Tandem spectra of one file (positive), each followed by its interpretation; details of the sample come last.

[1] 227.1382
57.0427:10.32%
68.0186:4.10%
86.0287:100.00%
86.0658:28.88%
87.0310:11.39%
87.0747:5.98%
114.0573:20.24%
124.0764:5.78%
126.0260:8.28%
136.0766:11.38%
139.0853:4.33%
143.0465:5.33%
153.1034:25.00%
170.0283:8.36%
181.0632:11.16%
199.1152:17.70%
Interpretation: Ion formula probably C11H19N2O3+. This scan alone may not settle the call. Much of the strong signal is not assigned to this ion. Eluted at 1.0 min.

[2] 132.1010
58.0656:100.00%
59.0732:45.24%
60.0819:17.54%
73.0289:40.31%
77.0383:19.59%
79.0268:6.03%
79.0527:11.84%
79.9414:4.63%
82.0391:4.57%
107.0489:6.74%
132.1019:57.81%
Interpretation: Ion formula C6H14NO2+; adduct and structure open. This scan alone may not settle the call. Estimated probability 0.98. Eluted at 0.8 min.
Possible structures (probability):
  17% (2-hydroxy-3-oxopropyl)-trimethylazanium, C[N+](C)(C)CC(O)C=O as [M]+
  13% Beta-alanine betaine, C[N+](C)(C)CCC(=O)[O-] as [M+H]+
  70% something else
Peak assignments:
  58.0656 C3H8N+ (C3H6O2 lost)
  60.0819 C3H10N+ (C3H4O2 lost)
  73.0289 C3H5O2+ (C3H9N lost)
  79.0527 C6H7+ (2 H2O + NH3 lost)
  132.1019 precursor

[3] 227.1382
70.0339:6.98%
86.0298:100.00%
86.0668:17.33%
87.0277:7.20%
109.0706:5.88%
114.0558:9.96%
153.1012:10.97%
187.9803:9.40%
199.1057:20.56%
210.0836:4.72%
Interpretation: Ion formula probably C11H19N2O3+. This scan alone may not settle the call. Eluted at 1.0 min.

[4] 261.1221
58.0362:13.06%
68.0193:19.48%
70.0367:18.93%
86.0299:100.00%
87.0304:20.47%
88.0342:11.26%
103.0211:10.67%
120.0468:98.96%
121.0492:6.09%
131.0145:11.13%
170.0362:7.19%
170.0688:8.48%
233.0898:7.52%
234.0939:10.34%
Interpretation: Ion formula probably C14H17N2O3+. This scan alone may not settle the call. Eluted at 1.1 min.

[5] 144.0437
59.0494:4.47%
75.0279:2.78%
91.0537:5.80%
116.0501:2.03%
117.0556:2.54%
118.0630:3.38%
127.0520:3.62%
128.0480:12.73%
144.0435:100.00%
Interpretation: Ion formula probably C9H6NO+. Eluted at 1.1 min.

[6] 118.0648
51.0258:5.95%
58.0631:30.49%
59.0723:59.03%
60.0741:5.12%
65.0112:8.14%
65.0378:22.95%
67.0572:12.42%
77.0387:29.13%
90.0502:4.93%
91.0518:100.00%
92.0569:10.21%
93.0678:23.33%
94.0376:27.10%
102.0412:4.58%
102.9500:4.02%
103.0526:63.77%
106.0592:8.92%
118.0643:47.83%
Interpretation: Ion formula C8H8N+; adduct and structure open. This scan alone may not settle the call. Much of the strong signal is not assigned to this ion. Eluted at 1.1 min.

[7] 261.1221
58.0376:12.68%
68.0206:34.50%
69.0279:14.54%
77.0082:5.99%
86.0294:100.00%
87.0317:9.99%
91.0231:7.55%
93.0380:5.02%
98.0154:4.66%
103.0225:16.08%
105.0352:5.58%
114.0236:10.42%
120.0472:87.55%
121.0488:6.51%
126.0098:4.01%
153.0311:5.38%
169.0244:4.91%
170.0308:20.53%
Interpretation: Ion formula C14H17N2O3+; adduct and structure open. This scan alone may not settle the call. Much of the strong signal is not assigned to this ion. Eluted at 1.1 min.

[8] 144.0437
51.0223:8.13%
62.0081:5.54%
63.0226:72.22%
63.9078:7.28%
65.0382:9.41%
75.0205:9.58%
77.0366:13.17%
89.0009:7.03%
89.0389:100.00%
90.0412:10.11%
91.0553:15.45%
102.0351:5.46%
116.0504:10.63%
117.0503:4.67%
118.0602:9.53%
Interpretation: Ion formula C9H6NO+; adduct and structure open. This scan alone may not settle the call. Estimated probability 0.98. Eluted at 1.1 min.
Possible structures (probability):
  6% Indole-2-carboxylic acid, O=C(O)c1cc2ccccc2[nH]1 as [M+H-H2O]+
  4% O=c1c2[nH]c3ccccc3c12 as [M+H]+ (in silico)
  90% something else
Peak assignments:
  51.0223 C4H3+ (C5H3NO lost)
  63.0226 C5H3+ (C4H3NO lost)
  89.0389 C7H5+ (C2HNO lost)
  116.0504 C8H6N+ (CO lost)

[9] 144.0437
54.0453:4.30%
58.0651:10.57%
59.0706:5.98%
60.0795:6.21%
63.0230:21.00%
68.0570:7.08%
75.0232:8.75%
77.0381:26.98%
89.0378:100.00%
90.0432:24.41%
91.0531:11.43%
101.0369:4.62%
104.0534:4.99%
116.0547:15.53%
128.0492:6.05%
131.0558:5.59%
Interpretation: Ion formula C9H6NO+; adduct and structure open. This scan alone may not settle the call. Estimated probability 0.98. Eluted at 1.1 min.
Peak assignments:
  63.0230 C5H3+ (C4H3NO lost)
  77.0381 C6H5+ (C3HNO lost)
  89.0378 C7H5+ (C2HNO lost)
  101.0369 C8H5+ (HNCO lost)

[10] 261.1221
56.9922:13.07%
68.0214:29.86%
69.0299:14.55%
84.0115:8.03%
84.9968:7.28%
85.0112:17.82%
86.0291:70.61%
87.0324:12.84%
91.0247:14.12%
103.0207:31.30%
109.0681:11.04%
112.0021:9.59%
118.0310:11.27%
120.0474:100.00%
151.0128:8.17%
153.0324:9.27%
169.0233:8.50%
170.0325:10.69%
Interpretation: Ion formula C14H17N2O3+; adduct and structure open. This scan alone may not settle the call. Much of the strong signal is not assigned to this ion. Eluted at 1.1 min.

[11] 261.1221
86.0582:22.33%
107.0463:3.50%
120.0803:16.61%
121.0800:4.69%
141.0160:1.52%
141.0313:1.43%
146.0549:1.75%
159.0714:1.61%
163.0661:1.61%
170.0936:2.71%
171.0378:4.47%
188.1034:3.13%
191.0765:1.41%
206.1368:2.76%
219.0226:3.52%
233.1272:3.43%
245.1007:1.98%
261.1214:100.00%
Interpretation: Likely formula C14H16N2O3 ([M+H]+, ion C14H17N2O3+). This scan alone may not settle the call. Estimated probability 0.90. Eluted at 1.1 min.
Peak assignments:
  86.0582 C4H8NO+
  107.0463 C2H7N2O3+
  120.0803 C8H10N+
  233.1272 C13H17N2O2+ (CO lost)
  261.1214 precursor

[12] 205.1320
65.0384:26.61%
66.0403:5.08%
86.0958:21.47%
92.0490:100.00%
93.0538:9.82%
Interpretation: Likely formula C12H16N2O ([M+H]+, ion C12H17N2O+). Estimated probability 0.77. Eluted at 0.8 min.
Peak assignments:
  65.0384 C5H5+
  86.0958 C5H12N+
  92.0490 C6H6N+

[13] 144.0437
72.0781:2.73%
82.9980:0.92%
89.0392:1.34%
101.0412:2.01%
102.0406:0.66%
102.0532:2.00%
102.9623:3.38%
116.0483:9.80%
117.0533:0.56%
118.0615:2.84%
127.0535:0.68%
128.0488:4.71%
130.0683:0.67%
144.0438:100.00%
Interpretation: Likely formula C9H5NO ([M+H]+, ion C9H6NO+). Eluted at 1.1 min.

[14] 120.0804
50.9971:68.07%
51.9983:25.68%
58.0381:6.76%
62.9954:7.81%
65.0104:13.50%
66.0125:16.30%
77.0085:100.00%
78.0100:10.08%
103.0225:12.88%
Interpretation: Ion formula probably C8H10N+. This scan alone may not settle the call. Much of the strong signal is not assigned to this ion. Eluted at 1.1 min.

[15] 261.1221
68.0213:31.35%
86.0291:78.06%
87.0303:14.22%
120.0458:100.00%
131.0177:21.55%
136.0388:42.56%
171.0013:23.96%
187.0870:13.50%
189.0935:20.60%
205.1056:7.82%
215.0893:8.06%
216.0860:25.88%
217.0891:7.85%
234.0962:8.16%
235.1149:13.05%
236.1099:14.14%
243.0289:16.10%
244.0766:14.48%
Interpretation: Ion formula C14H17N2O3+; adduct and structure open. This scan alone may not settle the call. Eluted at 1.0 min.

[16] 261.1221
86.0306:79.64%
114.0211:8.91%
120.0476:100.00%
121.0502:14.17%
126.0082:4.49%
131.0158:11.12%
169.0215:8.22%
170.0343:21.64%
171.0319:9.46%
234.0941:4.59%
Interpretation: Ion formula C14H17N2O3+; adduct and structure open. This scan alone may not settle the call. Much of the strong signal is not assigned to this ion. Eluted at 1.1 min.

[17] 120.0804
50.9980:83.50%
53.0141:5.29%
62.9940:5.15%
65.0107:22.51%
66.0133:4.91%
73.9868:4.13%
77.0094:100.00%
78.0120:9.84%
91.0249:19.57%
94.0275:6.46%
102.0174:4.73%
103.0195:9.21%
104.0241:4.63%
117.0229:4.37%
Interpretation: Ion formula probably C8H10N+. This scan alone may not settle the call. Much of the strong signal is not assigned to this ion. Eluted at 1.1 min.

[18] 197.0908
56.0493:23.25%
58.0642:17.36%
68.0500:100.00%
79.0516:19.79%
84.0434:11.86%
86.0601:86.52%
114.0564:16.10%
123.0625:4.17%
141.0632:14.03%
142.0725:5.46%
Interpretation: Likely formula C9H12N2O3 ([M+H]+, ion C9H13N2O3+). Estimated probability 0.89. Eluted at 0.8 min.
Possible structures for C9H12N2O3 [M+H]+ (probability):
  4% C=CCN1C(=O)N2CCCC2(O)C1=O
  3% C=CCN1C(=O)C2CC(O)CN2C1=O (in silico)
  3% C=CC1NC(=O)C2CC(O)CN2C1=O (in silico)
  3% O=C1C2CC(O)CN2C(=O)N1C1CC1 (in silico)
  87% something else
Peak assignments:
  56.0493 C3H6N+
  58.0642 C3H8N+
  68.0500 C4H6N+
  84.0434 C4H6NO+
  86.0601 C4H8NO+

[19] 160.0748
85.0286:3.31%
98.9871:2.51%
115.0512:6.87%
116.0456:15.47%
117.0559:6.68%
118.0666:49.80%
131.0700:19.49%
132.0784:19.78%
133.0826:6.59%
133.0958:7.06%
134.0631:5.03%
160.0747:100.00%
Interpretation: Ion formula C10H10NO+; adduct and structure open. This scan alone may not settle the call. Eluted at 1.1 min.

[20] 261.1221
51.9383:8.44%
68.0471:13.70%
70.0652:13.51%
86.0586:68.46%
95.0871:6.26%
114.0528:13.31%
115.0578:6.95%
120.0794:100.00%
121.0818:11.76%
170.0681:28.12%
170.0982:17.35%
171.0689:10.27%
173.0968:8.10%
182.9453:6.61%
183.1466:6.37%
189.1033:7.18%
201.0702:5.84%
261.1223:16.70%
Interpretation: Likely formula C14H16N2O3 ([M+H]+, ion C14H17N2O3+). This scan alone may not settle the call. Estimated probability 0.76. Eluted at 1.1 min.
Peak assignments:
  70.0652 C4H8N+
  86.0586 C4H8NO+
  120.0794 C8H10N+
  173.0968 C12H13O+ (C2H4N2O2 lost)
  189.1033 C11H13N2O+ (C3H4O2 lost)
  261.1223 precursor

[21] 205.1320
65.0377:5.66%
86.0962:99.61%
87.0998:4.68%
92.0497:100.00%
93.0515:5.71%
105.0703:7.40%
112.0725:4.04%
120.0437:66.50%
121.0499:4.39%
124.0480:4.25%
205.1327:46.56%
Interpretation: Likely formula C12H16N2O ([M+H]+, ion C12H17N2O+). Estimated probability 0.87. Eluted at 0.8 min.
Possible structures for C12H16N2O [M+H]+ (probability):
  12% (2-aminophenyl)-piperidin-1-ylmethanone, Nc1ccccc1C(=O)N1CCCCC1
  4% 1-piperidin-1-yl-2-pyridin-4-ylethanone, O=C(Cc1ccncc1)N1CCCCC1
  84% something else
Peak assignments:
  65.0377 C5H5+
  86.0962 C5H12N+
  92.0497 C6H6N+
  105.0703 C8H9+
  120.0437 C7H6NO+ (C5H11N lost)
  205.1327 precursor

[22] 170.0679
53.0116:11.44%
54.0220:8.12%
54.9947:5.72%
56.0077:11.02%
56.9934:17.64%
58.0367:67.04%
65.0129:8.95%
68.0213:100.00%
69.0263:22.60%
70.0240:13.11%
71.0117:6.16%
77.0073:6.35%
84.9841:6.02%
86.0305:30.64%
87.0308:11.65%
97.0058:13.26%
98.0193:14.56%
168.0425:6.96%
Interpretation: By mass alone: 53.0116 C2HN2+. Eluted at 1.1 min.

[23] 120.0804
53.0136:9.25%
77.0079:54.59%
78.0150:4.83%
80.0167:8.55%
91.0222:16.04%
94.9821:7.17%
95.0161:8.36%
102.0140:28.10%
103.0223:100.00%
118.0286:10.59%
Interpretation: Ion formula probably C8H10N+. Much of the strong signal is not assigned to this ion. Eluted at 1.1 min.

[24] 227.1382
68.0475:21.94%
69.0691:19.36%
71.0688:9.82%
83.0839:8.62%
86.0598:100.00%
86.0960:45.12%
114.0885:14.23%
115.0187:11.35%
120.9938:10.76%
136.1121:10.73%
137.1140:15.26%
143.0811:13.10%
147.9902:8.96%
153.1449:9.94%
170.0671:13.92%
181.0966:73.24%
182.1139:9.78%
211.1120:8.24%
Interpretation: Likely formula C11H18N2O3 ([M+H]+, ion C11H19N2O3+). Likely class: Carboxylic acids and derivatives. Estimated probability 0.76. Eluted at 1.0 min.
Possible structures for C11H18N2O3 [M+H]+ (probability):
  9% cyclo(L-Leu-L-4-Hyp), CC(C)CC1NC(=O)C2CC(O)CN2C1=O
  6% cyclo(2-Hydroxy-Pro-Leu), CC(C)CC1NC(=O)C2(O)CCCN2C1=O
  85% something else
Peak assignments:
  69.0691 C5H9+
  83.0839 C6H11+
  86.0598 C4H8NO+
  86.0960 C5H12N+
  136.1121 C9H14N+ (C2H5NO3 lost)
  143.0811 C6H11N2O2+ (C5H8O lost)
  181.0966 C9H13N2O2+ (C2H6O lost)

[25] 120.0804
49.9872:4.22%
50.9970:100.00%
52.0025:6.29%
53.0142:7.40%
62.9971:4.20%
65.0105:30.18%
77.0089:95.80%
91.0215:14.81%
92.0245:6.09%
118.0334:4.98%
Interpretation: Ion formula probably C8H10N+. This scan alone may not settle the call. Much of the strong signal is not assigned to this ion. Eluted at 1.1 min.

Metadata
Sample origin: Antarctic bacteria
Acquired on: Agilent QTOF
Study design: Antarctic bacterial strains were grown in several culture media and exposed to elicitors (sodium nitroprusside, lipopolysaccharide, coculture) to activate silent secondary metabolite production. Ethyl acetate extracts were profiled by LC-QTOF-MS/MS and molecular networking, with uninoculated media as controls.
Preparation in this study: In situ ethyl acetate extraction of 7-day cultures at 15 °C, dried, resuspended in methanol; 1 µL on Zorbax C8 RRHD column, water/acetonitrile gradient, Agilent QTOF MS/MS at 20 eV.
Sample: treatment: sodium nitroprusside (SNP); medium: CGA
Title: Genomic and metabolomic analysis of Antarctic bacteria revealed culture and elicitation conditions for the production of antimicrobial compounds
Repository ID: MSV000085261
